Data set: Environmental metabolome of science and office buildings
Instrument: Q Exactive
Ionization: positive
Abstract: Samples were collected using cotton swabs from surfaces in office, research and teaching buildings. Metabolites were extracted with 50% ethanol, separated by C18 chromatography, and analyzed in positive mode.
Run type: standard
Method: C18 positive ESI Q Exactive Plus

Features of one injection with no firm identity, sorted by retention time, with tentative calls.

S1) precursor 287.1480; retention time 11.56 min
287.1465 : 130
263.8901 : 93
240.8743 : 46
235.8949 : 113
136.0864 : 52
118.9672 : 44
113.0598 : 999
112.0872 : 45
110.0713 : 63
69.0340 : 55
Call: [M+H]+ of C14H22O6; best candidate, uncertain: C=C(C)C(=O)OCCOCCOCCOC(=O)C(=C)C. This scan alone may not settle the call.
Peak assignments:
- m/z 69.0340 C4H5O+
- m/z 113.0598 C6H9O2+
- m/z 287.1465 C14H23O6+ (precursor)
Chance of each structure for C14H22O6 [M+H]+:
- C=C(C)C(=O)OCCOCCOCCOC(=O)C(=C)C 62%
- other 38%

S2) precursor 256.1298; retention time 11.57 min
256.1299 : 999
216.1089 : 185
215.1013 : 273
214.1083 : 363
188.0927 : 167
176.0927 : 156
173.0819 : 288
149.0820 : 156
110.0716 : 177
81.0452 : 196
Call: Losses from the precursor: C6H10O4 to 110.0716. Small ions: 110.0716 C5H8N3+, 81.0452 C4H5N2+. Possible markers: 110.0716 (histidine immonium).

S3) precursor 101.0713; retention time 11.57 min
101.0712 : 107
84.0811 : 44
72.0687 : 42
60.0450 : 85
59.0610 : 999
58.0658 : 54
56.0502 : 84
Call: Likely formula C4H8N2O ([M+H]+, ion C4H9N2O+).
Peak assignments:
- m/z 56.0502 C3H6N+
- m/z 58.0658 C3H8N+
- m/z 59.0610 C2H7N2+
- m/z 60.0450 C2H6NO+
- m/z 101.0712 C4H9N2O+ (precursor)

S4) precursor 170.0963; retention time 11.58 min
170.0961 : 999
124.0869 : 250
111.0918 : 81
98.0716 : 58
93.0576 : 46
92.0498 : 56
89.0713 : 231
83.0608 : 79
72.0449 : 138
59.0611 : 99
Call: Ion formula probably C12H12N+.

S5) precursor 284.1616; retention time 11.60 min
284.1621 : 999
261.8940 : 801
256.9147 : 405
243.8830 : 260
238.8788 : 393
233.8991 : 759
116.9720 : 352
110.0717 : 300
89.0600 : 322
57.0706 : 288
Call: Ion formula probably C16H23NNaO2+. This ion alone may not settle the call.

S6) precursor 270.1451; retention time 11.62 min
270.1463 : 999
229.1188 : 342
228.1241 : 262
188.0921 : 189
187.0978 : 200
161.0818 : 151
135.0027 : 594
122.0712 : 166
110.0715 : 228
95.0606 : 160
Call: Small ions: 122.0712 C6H8N3+, 110.0715 C5H8N3+, 95.0606 C5H7N2+. Possible markers: 110.0715 (histidine immonium).

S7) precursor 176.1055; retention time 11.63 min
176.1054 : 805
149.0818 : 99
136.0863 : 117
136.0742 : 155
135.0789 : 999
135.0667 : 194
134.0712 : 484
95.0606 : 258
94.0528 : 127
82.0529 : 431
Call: Small ions: 135.0667 C6H7N4+, 134.0712 C7H8N3+.

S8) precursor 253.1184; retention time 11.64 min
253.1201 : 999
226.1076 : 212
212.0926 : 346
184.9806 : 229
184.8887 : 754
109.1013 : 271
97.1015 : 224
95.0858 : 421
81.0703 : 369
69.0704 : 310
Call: Ion formula probably C12H17N2O4+. The call may need more than this one scan.
Peak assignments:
- m/z 69.0704 C5H9+
- m/z 81.0703 C6H9+
- m/z 95.0858 C7H11+
- m/z 97.1015 C7H13+
- m/z 109.1013 C8H13+
- m/z 212.0926 C10H14NO4+
- m/z 226.1076 C11H16NO4+
- m/z 253.1201 C12H17N2O4+ (precursor)

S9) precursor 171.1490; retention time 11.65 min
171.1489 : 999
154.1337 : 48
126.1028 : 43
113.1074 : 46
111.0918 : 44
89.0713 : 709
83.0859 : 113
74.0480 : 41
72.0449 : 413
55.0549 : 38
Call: [M+H]+ of C9H18N2O; best candidate, uncertain: 3-Cyclohexyl-1,1-dimethylurea, CN(C)C(=O)NC1CCCCC1.
Peak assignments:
- m/z 55.0549 C4H7+
- m/z 72.0449 C3H6NO+
- m/z 83.0859 C6H11+
- m/z 89.0713 C3H9N2O+
- m/z 111.0918 C6H11N2+
- m/z 113.1074 C6H13N2+
- m/z 171.1489 C9H19N2O+ (precursor)
Chance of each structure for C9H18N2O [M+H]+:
- 3-Cyclohexyl-1,1-dimethylurea, CN(C)C(=O)NC1CCCCC1 64%
- other 36%

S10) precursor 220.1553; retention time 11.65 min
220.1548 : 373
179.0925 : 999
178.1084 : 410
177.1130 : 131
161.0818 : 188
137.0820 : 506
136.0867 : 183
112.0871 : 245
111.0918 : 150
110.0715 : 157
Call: Ion formula probably C11H18N5+.
Peak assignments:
- m/z 110.0715 C5H8N3+
- m/z 111.0918 C6H11N2+
- m/z 112.0871 C5H10N3+
- m/z 136.0867 C7H10N3+
- m/z 137.0820 C6H9N4+
- m/z 161.0818 C8H9N4+
- m/z 178.1084 C8H12N5+
- m/z 220.1548 C11H18N5+ (precursor)

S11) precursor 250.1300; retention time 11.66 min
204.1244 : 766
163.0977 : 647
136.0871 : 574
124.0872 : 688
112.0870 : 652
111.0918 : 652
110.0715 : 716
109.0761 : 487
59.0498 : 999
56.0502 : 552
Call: Ion formula probably C11H16N5O2+.
Peak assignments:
- m/z 56.0502 C3H6N+
- m/z 59.0498 C3H7O+
- m/z 109.0761 C6H9N2+
- m/z 110.0715 C5H8N3+
- m/z 111.0918 C6H11N2+
- m/z 112.0870 C5H10N3+
- m/z 124.0872 C6H10N3+
- m/z 136.0871 C7H10N3+
- m/z 163.0977 C8H11N4+
- m/z 204.1244 C10H14N5+
Chance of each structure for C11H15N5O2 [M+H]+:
- O=C(O)C(Cc1cnc[nH]1)NCCc1cnc[nH]1 (in silico) 15%
- other 85%

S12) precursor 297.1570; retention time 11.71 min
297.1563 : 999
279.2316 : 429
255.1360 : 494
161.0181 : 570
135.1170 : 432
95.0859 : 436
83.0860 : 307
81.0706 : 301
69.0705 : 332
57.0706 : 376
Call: Small ions: 135.1170 C10H15+, 95.0859 C7H11+, 83.0860 C6H11+, 81.0706 C6H9+, 69.0705 C5H9+, 57.0706 C4H9+.

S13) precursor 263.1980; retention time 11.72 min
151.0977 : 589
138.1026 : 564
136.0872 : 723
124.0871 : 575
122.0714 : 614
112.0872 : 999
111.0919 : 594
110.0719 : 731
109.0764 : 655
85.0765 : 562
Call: Ion formula probably C13H23N6+. This ion alone may not settle the call.
Peak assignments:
- m/z 85.0765 C4H9N2+
- m/z 109.0764 C6H9N2+
- m/z 110.0719 C5H8N3+
- m/z 111.0919 C6H11N2+
- m/z 112.0872 C5H10N3+
- m/z 122.0714 C6H8N3+
- m/z 124.0871 C6H10N3+
- m/z 136.0872 C7H10N3+
- m/z 138.1026 C7H12N3+
- m/z 151.0977 C7H11N4+

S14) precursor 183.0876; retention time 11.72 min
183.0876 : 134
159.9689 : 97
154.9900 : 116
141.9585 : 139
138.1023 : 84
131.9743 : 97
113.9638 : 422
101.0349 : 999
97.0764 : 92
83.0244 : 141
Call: Ion formula probably C7H11N4O2+.
Peak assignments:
- m/z 83.0244 C3H3N2O+
- m/z 97.0764 C5H9N2+
- m/z 101.0349 C3H5N2O2+
- m/z 183.0876 C7H11N4O2+ (precursor)

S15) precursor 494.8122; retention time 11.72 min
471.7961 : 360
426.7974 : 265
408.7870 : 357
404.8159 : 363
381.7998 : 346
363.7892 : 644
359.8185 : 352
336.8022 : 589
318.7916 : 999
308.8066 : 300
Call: Reads as inorganic or metal-containing ion.
